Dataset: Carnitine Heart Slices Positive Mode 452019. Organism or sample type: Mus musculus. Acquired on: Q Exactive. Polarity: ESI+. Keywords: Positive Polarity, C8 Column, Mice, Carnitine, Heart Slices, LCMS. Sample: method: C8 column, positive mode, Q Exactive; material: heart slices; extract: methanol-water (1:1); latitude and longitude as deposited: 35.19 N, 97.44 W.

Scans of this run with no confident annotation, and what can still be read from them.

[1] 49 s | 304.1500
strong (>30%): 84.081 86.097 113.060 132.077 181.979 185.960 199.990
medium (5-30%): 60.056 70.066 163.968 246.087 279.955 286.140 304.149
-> Precursor loses H2O to 286.140. Small ions: 86.097 C5H12N+, 84.081 C5H10N+, 70.066 C4H8N+. Formula: undetermined. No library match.

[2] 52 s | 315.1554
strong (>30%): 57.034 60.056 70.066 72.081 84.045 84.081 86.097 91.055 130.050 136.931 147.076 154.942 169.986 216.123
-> Small ions: 147.076 C5H11N2O3+, 130.050 C5H8NO3+, 91.055 C7H7+, 86.097 C5H12N+, 84.081 C5H10N+, 84.045 C4H6NO+, 72.081 C4H10N+, 70.066 C4H8N+, 57.034 C3H5O+. Formula candidates: C14H23N2O6+ (score 0.11, explains 79%). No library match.

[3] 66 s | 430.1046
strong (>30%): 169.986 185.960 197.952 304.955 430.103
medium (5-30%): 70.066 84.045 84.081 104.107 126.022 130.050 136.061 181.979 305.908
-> Small ions: 130.050 C5H8NO3+, 104.107 C5H14NO+, 84.081 C5H10N+, 84.045 C4H6NO+, 70.066 C4H8N+. Formula: undetermined. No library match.
